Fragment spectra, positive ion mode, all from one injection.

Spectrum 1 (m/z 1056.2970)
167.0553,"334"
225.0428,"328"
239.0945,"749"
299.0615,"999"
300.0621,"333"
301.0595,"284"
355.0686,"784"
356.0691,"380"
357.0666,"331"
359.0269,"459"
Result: Reads as siloxane background ion. Estimated probability 0.95. RT 13.1 min.

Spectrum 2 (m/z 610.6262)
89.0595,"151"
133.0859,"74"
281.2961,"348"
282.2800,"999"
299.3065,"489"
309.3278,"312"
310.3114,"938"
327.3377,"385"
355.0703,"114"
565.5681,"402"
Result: Neutral losses: C2H7N to 565.5681. Fragments with one fitting formula: 133.0859 C6H13O3+, 89.0595 C4H9O2+. No confident formula. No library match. RT 13.0 min.

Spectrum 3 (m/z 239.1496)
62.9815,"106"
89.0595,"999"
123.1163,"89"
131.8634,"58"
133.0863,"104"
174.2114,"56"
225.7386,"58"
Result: Tentatively pentaethylene glycol, OCCOCCOCCOCCOCCO (C10H22O6, [M+H]+). This scan alone may not settle the call. Estimated probability 0.57. RT 13.0 min.
Peak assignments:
- 89.0595: C4H9O2+
- 123.1163: C9H15+
- 133.0863: C6H13O3+
Ranked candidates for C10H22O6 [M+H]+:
- 0.57 pentaethylene glycol, OCCOCCOCCOCCOCCO
- 0.43 none of these

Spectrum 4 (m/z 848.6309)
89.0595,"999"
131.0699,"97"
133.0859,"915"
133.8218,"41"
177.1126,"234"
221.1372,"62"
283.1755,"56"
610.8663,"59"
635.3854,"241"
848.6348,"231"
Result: Tentative composition C42H90NO15+. Estimated probability 0.58. RT 13.3 min.
Peak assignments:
- 89.0595: C4H9O2+
- 131.0699: C6H11O3+
- 133.0859: C6H13O3+
- 177.1126: C8H17O4+
- 221.1372: C10H21O5+
- 283.1755: C12H27O7+
- 635.3854: C28H59O15+
- 848.6348: C42H90NO15+ (precursor)
Ranked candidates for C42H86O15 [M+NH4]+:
- 0.46 CCCCCCCCCCCCCCOCCOCCOCCOCCOCCOCCOCCOCCOCCOCCOCCOCCOCCOCCO
- 0.54 none of these

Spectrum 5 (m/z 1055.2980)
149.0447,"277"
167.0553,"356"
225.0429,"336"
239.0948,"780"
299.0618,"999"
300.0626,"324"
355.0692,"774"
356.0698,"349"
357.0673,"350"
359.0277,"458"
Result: Reads as siloxane background ion. Estimated probability 0.95. RT 11.9 min.

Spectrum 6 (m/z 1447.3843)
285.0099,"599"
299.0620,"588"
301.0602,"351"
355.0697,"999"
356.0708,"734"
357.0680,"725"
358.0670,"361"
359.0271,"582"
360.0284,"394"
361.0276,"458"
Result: No confident formula. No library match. RT 12.6 min.

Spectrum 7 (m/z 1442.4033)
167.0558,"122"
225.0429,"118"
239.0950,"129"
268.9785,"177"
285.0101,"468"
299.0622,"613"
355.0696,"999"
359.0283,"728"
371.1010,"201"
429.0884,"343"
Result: Reads as siloxane background ion. Estimated probability 0.95. RT 12.3 min.

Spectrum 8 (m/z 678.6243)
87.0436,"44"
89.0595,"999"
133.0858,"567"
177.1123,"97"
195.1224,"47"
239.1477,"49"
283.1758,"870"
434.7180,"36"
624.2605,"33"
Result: Fragments with one fitting formula: 133.0858 C6H13O3+, 89.0595 C4H9O2+. No confident formula. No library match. RT 13.6 min.

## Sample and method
Organism: Amycolatopsis japonicum
MS platform: Orbitrap ID-X
Preparation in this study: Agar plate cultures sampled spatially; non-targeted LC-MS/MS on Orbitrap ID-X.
Genotype: EDDS gene deletion mutant
Setting: agar plate
Dataset: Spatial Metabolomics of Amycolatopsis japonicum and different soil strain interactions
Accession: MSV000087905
